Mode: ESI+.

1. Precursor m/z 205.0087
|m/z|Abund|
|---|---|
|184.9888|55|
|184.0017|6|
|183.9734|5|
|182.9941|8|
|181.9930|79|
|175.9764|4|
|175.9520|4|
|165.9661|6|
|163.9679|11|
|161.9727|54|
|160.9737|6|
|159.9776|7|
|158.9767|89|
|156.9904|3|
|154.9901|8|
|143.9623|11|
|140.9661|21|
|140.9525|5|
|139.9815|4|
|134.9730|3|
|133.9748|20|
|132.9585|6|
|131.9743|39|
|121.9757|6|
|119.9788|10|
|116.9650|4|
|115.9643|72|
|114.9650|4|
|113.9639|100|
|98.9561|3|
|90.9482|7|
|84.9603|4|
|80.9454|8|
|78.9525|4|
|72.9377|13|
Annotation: Reads as inorganic or metal-containing ion. Confidence 0.80. Eluted at 0.7 min.

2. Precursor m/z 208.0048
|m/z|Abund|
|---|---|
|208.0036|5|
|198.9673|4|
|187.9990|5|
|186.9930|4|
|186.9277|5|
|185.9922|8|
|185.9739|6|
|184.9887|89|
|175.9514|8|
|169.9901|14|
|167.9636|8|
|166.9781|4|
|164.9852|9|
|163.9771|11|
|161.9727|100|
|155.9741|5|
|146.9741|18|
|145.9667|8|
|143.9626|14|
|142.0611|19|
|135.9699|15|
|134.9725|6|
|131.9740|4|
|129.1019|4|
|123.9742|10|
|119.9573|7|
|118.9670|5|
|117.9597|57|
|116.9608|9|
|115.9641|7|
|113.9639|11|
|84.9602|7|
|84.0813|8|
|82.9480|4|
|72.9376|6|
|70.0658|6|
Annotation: No confident formula. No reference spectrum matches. Eluted at 0.6 min.

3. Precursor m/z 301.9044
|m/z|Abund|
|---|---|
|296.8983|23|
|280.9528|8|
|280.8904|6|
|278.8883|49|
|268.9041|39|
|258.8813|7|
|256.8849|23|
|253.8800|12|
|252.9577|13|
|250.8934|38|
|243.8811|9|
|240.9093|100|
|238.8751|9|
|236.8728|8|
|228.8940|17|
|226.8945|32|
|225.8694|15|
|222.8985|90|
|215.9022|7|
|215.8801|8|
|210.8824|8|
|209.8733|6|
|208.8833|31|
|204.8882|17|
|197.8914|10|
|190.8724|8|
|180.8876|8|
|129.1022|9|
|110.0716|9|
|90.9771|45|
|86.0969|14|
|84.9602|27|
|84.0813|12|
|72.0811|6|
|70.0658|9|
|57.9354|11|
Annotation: Reads as inorganic or metal-containing ion. Confidence 0.80. Eluted at 0.6 min.

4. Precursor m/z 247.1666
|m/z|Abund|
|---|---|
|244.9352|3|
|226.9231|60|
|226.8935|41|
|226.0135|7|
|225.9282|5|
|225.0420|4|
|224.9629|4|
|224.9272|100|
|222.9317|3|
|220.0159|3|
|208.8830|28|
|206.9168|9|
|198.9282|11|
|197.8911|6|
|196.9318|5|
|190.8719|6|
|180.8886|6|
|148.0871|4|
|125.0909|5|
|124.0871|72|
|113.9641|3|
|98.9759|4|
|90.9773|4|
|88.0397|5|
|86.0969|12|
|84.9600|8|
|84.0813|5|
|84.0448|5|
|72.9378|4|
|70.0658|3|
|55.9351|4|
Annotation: The ion at 124.0871 would be the monomer if this is a proton-bound dimer. By mass alone: 124.0871 C6H10N3+, 86.0969 C5H12N+, 84.0813 C5H10N+. No confident formula. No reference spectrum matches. Eluted at 0.6 min.

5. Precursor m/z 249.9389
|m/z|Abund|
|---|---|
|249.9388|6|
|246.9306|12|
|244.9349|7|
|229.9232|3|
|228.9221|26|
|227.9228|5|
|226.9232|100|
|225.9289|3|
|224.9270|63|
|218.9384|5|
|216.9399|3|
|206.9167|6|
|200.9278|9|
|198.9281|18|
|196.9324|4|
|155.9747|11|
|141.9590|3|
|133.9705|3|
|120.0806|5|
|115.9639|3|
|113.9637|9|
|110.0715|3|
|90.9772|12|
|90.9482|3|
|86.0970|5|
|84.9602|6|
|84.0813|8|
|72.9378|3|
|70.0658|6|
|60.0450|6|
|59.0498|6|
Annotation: Reads as inorganic or metal-containing ion. Confidence 0.80. Eluted at 0.6 min.

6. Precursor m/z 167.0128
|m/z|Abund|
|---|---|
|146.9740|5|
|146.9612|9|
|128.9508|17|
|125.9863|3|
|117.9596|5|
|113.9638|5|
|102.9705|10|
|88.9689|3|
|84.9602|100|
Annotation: Reads as inorganic or metal-containing ion. Confidence 0.65. Eluted at 0.6 min.

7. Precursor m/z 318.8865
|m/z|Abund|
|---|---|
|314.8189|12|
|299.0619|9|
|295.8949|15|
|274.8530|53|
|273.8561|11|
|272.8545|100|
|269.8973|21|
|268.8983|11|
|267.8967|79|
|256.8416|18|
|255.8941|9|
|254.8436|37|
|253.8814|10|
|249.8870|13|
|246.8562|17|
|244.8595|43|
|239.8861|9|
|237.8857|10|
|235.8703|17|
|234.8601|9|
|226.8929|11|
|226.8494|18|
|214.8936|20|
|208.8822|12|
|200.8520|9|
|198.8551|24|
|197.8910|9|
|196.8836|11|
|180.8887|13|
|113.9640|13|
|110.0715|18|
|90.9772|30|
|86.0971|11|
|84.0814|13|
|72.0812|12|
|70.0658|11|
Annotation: Reads as inorganic or metal-containing ion. Confidence 0.65. Eluted at 0.6 min.

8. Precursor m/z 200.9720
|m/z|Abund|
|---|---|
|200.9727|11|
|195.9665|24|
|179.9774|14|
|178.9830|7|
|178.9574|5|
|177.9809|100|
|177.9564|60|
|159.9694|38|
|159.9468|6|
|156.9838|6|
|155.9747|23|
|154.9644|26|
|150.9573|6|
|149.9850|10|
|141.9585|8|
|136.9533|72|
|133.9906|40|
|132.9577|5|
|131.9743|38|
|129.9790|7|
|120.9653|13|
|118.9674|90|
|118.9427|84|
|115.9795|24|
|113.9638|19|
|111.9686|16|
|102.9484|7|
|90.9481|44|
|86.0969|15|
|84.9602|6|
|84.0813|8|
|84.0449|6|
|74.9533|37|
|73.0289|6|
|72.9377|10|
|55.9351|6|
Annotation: Reads as inorganic or metal-containing ion. Confidence 0.80. Eluted at 0.6 min.

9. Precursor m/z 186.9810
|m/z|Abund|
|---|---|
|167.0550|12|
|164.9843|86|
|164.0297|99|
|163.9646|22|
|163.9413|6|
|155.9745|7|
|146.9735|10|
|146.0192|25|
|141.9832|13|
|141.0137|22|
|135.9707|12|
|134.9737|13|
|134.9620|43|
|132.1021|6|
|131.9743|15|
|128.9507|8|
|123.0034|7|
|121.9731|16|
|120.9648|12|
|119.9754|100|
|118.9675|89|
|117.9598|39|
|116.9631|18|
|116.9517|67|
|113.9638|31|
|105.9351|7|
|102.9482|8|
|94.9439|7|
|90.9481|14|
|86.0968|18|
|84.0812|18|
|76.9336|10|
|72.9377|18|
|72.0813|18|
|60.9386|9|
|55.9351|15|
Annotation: Reads as inorganic or metal-containing ion. Confidence 0.65. Eluted at 0.6 min.

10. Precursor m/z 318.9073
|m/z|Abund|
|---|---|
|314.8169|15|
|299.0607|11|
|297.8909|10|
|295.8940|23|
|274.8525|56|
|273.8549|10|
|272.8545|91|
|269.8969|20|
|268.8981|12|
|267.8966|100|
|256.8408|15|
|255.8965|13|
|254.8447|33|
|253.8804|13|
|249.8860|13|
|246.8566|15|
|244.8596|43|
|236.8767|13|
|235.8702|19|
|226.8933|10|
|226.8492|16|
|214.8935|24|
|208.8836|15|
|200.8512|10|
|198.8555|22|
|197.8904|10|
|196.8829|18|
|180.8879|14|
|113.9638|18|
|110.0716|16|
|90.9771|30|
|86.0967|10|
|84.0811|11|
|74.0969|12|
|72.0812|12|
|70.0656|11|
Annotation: Reads as inorganic or metal-containing ion. This scan alone may not settle the call. Confidence 0.78. Eluted at 0.6 min.

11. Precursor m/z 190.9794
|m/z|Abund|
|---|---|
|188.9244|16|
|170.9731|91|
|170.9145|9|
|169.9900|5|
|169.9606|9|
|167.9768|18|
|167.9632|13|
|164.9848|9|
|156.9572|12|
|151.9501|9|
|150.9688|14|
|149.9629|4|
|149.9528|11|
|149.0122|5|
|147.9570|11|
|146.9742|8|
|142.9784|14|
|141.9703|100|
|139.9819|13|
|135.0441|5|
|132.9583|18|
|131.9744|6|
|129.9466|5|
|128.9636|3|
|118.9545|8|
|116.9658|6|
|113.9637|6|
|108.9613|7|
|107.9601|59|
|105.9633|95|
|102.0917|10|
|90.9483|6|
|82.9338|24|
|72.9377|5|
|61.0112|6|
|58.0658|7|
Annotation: Reads as inorganic or metal-containing ion. Confidence 0.65. Eluted at 0.6 min.

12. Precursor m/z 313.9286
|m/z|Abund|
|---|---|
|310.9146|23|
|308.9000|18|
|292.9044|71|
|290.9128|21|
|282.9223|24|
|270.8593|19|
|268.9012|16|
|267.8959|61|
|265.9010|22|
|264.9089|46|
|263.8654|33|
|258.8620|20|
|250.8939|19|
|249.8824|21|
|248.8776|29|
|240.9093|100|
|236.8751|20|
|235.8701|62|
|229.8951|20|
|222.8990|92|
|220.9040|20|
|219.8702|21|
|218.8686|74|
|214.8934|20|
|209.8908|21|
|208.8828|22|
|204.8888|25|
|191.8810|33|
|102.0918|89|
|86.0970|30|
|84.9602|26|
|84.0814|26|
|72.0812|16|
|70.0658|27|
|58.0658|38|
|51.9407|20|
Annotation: Reads as inorganic or metal-containing ion. Confidence 0.65. Eluted at 0.6 min.

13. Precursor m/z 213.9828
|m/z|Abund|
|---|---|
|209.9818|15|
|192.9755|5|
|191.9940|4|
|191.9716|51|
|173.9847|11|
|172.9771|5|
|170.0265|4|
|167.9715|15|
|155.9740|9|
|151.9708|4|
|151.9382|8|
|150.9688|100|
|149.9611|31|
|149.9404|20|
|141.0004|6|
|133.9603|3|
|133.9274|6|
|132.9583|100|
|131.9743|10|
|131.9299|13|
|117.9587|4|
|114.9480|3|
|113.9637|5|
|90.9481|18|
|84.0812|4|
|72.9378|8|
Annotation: Reads as inorganic or metal-containing ion. Confidence 0.80. Eluted at 0.6 min.

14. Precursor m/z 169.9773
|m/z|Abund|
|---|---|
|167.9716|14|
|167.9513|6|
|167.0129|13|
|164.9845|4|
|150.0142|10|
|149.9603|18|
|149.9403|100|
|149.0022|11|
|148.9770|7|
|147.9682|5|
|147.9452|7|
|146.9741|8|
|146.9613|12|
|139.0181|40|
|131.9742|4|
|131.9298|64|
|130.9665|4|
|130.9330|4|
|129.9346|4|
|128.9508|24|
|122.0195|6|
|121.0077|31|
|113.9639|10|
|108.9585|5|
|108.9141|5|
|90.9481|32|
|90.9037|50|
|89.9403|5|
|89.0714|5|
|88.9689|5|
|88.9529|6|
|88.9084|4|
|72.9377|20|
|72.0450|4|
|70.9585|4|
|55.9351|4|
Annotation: Reads as inorganic or metal-containing ion. Confidence 0.65. Eluted at 0.6 min.

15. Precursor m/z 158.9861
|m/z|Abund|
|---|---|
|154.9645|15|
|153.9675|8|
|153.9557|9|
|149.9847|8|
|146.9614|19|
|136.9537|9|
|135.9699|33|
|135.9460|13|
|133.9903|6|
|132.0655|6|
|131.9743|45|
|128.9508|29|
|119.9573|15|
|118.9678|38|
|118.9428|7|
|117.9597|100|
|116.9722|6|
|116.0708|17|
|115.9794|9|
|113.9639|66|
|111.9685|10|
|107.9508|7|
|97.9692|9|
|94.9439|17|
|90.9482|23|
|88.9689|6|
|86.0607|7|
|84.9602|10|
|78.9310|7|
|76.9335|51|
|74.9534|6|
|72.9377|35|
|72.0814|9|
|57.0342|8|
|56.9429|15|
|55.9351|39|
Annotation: Reads as chromium adduct ion (CrC2H7N2O3+). Confidence 0.63. Eluted at 0.6 min.

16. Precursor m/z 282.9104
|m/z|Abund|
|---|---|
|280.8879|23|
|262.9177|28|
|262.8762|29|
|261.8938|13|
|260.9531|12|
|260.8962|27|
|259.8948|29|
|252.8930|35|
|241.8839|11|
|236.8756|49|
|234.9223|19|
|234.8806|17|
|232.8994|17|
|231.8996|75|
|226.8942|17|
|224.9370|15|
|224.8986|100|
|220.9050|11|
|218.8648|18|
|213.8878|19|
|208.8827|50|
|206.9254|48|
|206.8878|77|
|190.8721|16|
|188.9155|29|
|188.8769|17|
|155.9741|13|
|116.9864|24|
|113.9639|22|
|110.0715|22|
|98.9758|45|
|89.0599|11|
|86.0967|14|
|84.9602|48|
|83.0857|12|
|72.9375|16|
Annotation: Reads as inorganic or metal-containing ion. Confidence 0.80. Eluted at 0.7 min.

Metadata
Instrument: Q Exactive HF
Run type: blank
Project: Tuebingen Forest Soil Meta-Metabolome
Repository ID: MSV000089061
